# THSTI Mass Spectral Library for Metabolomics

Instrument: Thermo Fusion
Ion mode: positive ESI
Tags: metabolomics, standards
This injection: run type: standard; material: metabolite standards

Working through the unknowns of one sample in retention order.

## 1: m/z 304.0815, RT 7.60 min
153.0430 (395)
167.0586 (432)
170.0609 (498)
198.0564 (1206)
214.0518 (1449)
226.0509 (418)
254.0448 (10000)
Tentative composition C15H14NO6+. Confidence 0.86.
Peak formulas, by exact mass: 170.0609 C11H8NO+; 198.0564 C12H8NO2+; 226.0509 C13H8NO3+ (loss of C2H6O3); 254.0448 C14H8NO4+ (loss of CH6O2)

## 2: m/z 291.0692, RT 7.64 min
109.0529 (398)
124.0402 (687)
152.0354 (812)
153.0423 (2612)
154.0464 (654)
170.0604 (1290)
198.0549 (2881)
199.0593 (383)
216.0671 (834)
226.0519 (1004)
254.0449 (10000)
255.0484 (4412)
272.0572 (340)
Likely formula C14H11NO6 ([M+H]+, ion C14H12NO6+). Class: Benzene and substituted derivatives. What was isolated is the M+1 isotope of that ion. Confidence 0.92.

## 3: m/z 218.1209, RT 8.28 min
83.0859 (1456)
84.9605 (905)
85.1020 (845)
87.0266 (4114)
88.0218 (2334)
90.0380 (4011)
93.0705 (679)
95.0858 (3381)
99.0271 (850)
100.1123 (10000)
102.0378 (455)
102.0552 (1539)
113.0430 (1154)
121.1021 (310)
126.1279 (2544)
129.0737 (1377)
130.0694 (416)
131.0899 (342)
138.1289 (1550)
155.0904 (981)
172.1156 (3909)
[M+H]+ of C10H19NO2S; best candidate, uncertain: 2-pentyl-1,3-thiazinane-4-carboxylic acid, CCCCCC1NC(C(=O)O)CCS1. Class: Carboxylic acids and derivatives. Confidence 0.52.
Peak formulas, by exact mass: 83.0859 C6H11+; 85.1020 C6H13+; 87.0266 C4H7S+; 88.0218 C3H6NS+; 90.0380 C3H8NS+; 93.0705 C7H9+; 95.0858 C7H11+; 99.0271 C5H7S+; 100.1123 C6H14N+; 102.0378 C4H8NS+; 102.0552 C4H8NO2+; 113.0430 C6H9S+; 126.1279 C8H16N+ (loss of C2H4O2S); 129.0737 C7H13S+ (loss of C3H7NO2); 130.0694 C6H12NS+ (loss of C4H8O2); 138.1289 C9H16N+ (loss of CH4O2S); 172.1156 C9H18NS+ (loss of CH2O2)
Possible structures for C10H19NO2S [M+H]+ (probability): 2-pentyl-1,3-thiazinane-4-carboxylic acid, CCCCCC1NC(C(=O)O)CCS1 (0.52); 2-pentan-2-yl-1,3-thiazinane-4-carboxylic acid, CCCC(C)C1NC(C(=O)O)CCS1 (0.10); CC(C)CC1(C)NC(C(=O)O)CCS1 (0.04); none of these (0.34)

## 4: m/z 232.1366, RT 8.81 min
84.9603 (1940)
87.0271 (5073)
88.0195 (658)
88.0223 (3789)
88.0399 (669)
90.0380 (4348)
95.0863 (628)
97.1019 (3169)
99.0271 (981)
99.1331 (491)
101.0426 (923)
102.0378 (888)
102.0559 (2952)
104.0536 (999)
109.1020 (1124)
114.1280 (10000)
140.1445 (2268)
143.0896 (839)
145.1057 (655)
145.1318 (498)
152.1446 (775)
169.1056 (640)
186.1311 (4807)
[M+H]+ of C11H21NO2S; best candidate, uncertain: 2-hexyl-1,3-thiazinane-4-carboxylic acid, CCCCCCC1NC(C(=O)O)CCS1. Class: Carboxylic acids and derivatives. Confidence 0.67.
Peak formulas, by exact mass: 87.0271 C4H7S+; 88.0223 C3H6NS+; 88.0399 C3H6NO2+; 90.0380 C3H8NS+; 95.0863 C7H11+; 97.1019 C7H13+; 99.0271 C5H7S+; 101.0426 C5H9S+; 102.0378 C4H8NS+; 102.0559 C4H8NO2+; 104.0536 C4H10NS+; 109.1020 C8H13+; 114.1280 C7H16N+; 140.1445 C9H18N+ (loss of C2H4O2S); 143.0896 C8H15S+ (loss of C3H7NO2); 145.1057 C8H17S+ (loss of C3H5NO2); 152.1446 C10H18N+ (loss of CH4O2S); 169.1056 C10H17S+ (loss of CH5NO2); 186.1311 C10H20NS+ (loss of CH2O2)
Possible structures for C11H21NO2S [M+H]+ (probability): 2-hexyl-1,3-thiazinane-4-carboxylic acid, CCCCCCC1NC(C(=O)O)CCS1 (0.67); none of these (0.33)

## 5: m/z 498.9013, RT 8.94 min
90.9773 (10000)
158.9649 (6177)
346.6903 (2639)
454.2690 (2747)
Reads as inorganic or metal-containing ion. Confidence 0.65.

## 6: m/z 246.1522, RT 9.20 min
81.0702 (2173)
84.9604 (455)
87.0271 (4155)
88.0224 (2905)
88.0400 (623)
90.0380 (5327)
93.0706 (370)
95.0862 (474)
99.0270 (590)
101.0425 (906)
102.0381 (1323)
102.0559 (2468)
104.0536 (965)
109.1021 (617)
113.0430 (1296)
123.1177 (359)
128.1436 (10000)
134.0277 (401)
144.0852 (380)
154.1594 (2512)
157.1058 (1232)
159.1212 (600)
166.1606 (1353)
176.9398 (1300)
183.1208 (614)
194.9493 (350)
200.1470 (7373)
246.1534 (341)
[M+H]+ of C12H23NO2S; best candidate, uncertain: 2-heptyl-1,3-thiazinane-4-carboxylic acid, CCCCCCCC1NC(C(=O)O)CCS1. Class: Carboxylic acids and derivatives. Confidence 0.65.
Peak formulas, by exact mass: 81.0702 C6H9+; 87.0271 C4H7S+; 88.0224 C3H6NS+; 88.0400 C3H6NO2+; 90.0380 C3H8NS+; 95.0862 C7H11+; 99.0270 C5H7S+; 101.0425 C5H9S+; 102.0381 C4H8NS+; 102.0559 C4H8NO2+; 104.0536 C4H10NS+; 109.1021 C8H13+; 113.0430 C6H9S+; 128.1436 C8H18N+; 134.0277 C4H8NO2S+; 154.1594 C10H20N+ (loss of C2H4O2S); 157.1058 C9H17S+ (loss of C3H7NO2); 159.1212 C9H19S+ (loss of C3H5NO2); 183.1208 C11H19S+ (loss of CH5NO2); 200.1470 C11H22NS+ (loss of CH2O2); 246.1534 C12H24NO2S+ (precursor)
Possible structures for C12H23NO2S [M+H]+ (probability): 2-heptyl-1,3-thiazinane-4-carboxylic acid, CCCCCCCC1NC(C(=O)O)CCS1 (0.65); 2-octyl-1,3-thiazolidine-4-carboxylic acid, CCCCCCCCC1NC(C(=O)O)CS1 (0.05); none of these (0.30)

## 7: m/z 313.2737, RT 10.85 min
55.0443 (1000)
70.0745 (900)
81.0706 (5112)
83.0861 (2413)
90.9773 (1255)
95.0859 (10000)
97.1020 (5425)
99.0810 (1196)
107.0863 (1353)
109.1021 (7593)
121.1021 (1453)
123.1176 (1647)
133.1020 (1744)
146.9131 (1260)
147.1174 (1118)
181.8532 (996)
Likely formula C19H36O3 ([M+H]+, ion C19H37O3+). Class: Fatty Acyls. Confidence 0.86.
Peak formulas, by exact mass: 81.0706 C6H9+; 83.0861 C6H11+; 95.0859 C7H11+; 97.1020 C7H13+; 99.0810 C6H11O+; 107.0863 C8H11+; 109.1021 C8H13+; 121.1021 C9H13+; 123.1176 C9H15+; 133.1020 C10H13+; 147.1174 C11H15+

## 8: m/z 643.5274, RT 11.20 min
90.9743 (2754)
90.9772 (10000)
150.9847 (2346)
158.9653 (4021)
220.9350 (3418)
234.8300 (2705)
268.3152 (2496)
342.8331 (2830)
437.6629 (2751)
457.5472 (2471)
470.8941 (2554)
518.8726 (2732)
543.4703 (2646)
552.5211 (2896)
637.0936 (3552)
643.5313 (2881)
Reads as inorganic or metal-containing ion. Confidence 0.65.

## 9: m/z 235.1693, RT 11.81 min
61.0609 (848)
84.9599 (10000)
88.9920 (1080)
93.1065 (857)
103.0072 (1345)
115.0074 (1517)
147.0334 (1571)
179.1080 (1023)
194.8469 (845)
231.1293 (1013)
Tentative composition C15H23O2+. Much of the strong signal is not assigned to this ion.
